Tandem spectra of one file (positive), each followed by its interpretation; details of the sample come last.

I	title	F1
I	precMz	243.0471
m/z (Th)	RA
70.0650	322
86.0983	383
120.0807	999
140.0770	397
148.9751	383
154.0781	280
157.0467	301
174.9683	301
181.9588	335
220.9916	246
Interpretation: Mass differences fit C3H2O3 to 157.0467. RT = 230 s

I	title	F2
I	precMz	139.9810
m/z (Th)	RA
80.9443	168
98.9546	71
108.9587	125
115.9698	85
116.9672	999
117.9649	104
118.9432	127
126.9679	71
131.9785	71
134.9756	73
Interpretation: Likely inorganic or metal-containing ion. This scan alone may not settle the call. Estimated probability 0.71. RT = 262 s

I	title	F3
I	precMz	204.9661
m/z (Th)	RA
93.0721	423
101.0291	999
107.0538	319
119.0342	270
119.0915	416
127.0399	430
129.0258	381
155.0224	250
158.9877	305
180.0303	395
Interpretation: Not annotated. RT = 286 s

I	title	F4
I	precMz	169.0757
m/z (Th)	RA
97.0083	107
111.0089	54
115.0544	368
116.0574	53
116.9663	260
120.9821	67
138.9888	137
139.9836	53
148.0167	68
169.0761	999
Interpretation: Likely formula C11H8N2 ([M+H]+, ion C11H9N2+). RT = 314 s

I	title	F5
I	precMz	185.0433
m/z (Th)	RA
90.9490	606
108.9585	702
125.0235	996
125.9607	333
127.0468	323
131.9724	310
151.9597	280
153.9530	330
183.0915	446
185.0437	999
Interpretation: Ion formula probably C8H9O5+. This scan alone may not settle the call. Much of the strong signal is not assigned to this ion. RT = 348 s

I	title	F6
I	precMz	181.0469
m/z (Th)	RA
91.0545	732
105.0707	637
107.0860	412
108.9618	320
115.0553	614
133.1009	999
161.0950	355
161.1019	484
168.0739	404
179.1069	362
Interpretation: Ion formula probably C7H10NaO4+. This ion alone may not settle the call. Much of the strong signal is not assigned to this ion. RT = 362 s

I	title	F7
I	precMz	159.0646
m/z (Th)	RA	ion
55.9350	45
72.9356	38
90.9475	59
97.0088	143
99.0443	999	C5H7O2+ (loss of C2H4O2)
100.0461	36
108.9581	65
125.0021	108
125.9606	52
131.1206	52
Interpretation: Likely formula C7H10O4 ([M+H]+, ion C7H11O4+). Estimated probability 0.81. RT = 363 s

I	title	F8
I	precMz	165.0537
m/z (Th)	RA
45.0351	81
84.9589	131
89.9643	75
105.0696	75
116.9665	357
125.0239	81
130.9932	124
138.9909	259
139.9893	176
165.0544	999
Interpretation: The ion is C9H9O3+. This scan alone may not settle the call. Much of the strong signal is not assigned to this ion. RT = 373 s

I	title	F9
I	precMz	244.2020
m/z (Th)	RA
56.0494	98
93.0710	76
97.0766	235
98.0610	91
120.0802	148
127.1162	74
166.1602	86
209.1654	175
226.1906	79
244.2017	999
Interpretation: Formula candidates: C12H26N3O2+ (59% of fragment height). The first would be C12H25N3O2 as [M+H]+. Assuming C12H26N3O2+: peaks explained: 226.1906 C12H24N3O+, 209.1654 C12H21N2O+, 120.0802 C8H10N+, 98.0610 C5H8NO+, 97.0766 C5H9N2+, 56.0494 C3H6N+. Mass differences fit H2O to 226.1906, H2O + NH3 to 209.1654. RT = 385 s

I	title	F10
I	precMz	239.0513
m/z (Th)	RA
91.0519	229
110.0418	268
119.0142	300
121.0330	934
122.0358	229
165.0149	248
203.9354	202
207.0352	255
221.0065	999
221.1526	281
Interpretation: Ion formula probably C9H12NaO6+. This ion alone may not settle the call. Much of the strong signal is not assigned to this ion. RT = 385 s

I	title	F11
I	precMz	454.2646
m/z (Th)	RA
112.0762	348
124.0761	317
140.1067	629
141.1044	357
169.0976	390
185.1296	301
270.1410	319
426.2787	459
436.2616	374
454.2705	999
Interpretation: Fragments with one fitting formula: 124.0761 C7H10NO+, 112.0762 C6H10NO+. RT = 387 s

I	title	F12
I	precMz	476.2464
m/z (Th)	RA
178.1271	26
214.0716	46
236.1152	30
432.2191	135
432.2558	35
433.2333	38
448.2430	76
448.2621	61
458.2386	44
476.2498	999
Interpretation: Ion formula probably C21H35N5NaO6+. RT = 390 s

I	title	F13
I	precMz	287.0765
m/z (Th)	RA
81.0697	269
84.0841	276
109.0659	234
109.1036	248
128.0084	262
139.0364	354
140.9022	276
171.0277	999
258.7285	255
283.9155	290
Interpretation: Fragments with one fitting formula: 81.0697 C6H9+. RT = 392 s

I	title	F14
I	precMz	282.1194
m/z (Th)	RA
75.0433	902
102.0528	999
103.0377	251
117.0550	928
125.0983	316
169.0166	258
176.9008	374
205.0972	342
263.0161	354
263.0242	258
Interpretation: Ion formula probably C11H16N5O4+. RT = 395 s

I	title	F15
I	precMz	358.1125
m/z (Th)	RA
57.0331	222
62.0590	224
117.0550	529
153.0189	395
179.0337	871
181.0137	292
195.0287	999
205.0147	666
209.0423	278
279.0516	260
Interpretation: Fragments with one fitting formula: 117.0550 C5H9O3+, 62.0590 C2H8NO+, 57.0331 C3H5O+. RT = 400 s

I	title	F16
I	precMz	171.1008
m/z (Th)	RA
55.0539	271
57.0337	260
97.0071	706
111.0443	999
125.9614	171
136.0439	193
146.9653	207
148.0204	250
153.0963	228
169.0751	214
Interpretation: Likely formula C9H14O3 ([M+H]+, ion C9H15O3+). Much of the strong signal is not assigned to this ion. RT = 402 s

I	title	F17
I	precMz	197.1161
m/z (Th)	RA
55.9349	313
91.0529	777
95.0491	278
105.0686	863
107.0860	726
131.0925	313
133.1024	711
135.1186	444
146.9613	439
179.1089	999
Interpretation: Ion formula probably C11H17O3+. This scan alone may not settle the call. Much of the strong signal is not assigned to this ion. RT = 405 s

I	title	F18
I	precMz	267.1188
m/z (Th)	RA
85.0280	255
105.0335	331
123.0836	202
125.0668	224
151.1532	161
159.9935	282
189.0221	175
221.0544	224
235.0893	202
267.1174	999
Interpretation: Fragments with one fitting formula: 85.0280 C4H5O2+. RT = 407 s

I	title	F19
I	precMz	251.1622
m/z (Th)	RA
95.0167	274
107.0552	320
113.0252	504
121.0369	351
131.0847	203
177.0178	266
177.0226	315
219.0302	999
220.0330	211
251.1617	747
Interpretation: Fragments with one fitting formula: 131.0847 C10H11+. RT = 415 s

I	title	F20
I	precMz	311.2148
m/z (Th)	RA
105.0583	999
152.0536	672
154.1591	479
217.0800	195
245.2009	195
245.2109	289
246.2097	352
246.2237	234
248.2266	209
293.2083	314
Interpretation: Fragments with one fitting formula: 154.1591 C10H20N+. RT = 430 s

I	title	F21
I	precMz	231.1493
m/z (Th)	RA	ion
106.0660	69	C7H8N+ (loss of C7H11NO)
109.0382	76
119.0605	81	C7H7N2+ (loss of C7H12O)
133.0765	184	C8H9N2+ (loss of C6H10O)
134.0599	82	C8H8NO+ (loss of C6H11N)
145.0737	63
161.0712	980	C9H9N2O+ (loss of C5H10)
162.0789	310	C9H10N2O+•
173.0712	288	C10H9N2O+ (loss of C4H10)
231.1485	999
Interpretation: Ion formula probably C14H19N2O+. Estimated probability 0.64. RT = 433 s

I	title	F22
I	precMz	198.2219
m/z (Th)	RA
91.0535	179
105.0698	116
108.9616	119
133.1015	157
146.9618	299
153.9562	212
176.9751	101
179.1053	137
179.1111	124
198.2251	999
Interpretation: No annotation. RT = 436 s

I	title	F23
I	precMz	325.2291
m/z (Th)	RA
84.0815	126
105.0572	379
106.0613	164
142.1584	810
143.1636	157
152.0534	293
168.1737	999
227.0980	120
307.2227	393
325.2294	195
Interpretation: Fragments with one fitting formula: 168.1737 C11H22N+, 142.1584 C9H20N+, 84.0815 C5H10N+. RT = 438 s

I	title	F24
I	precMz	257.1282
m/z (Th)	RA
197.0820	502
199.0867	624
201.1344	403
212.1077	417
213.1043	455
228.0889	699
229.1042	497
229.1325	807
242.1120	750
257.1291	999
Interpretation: Ion formula probably C15H17N2O2+. RT = 439 s

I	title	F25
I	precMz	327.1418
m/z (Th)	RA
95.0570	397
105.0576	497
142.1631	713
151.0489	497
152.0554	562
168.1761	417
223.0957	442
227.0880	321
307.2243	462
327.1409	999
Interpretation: Not annotated. RT = 440 s

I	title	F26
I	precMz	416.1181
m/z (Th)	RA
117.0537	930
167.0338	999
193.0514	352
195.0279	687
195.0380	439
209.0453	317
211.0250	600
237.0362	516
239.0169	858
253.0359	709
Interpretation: Fragments with one fitting formula: 117.0537 C5H9O3+. RT = 449 s

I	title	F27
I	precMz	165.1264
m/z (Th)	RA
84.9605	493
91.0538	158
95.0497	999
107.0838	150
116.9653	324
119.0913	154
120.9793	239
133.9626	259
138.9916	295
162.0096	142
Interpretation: Likely formula C11H16O ([M+H]+, ion C11H17O+). Much of the strong signal is not assigned to this ion. RT = 452 s

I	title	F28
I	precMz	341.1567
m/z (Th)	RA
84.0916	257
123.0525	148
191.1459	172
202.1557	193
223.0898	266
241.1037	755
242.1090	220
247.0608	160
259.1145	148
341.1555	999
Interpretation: Unknown. RT = 464 s

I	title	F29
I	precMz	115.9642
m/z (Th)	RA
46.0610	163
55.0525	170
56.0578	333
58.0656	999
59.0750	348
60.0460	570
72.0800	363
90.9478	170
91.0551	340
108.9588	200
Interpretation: Unknown. RT = 473 s

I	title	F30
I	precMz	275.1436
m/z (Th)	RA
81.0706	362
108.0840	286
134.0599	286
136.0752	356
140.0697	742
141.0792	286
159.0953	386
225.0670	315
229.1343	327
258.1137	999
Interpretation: Fragments with one fitting formula: 81.0706 C6H9+. RT = 473 s

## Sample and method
Source: Dictyotales
MS platform: UHPLC-ESI-MS qTof
Preparation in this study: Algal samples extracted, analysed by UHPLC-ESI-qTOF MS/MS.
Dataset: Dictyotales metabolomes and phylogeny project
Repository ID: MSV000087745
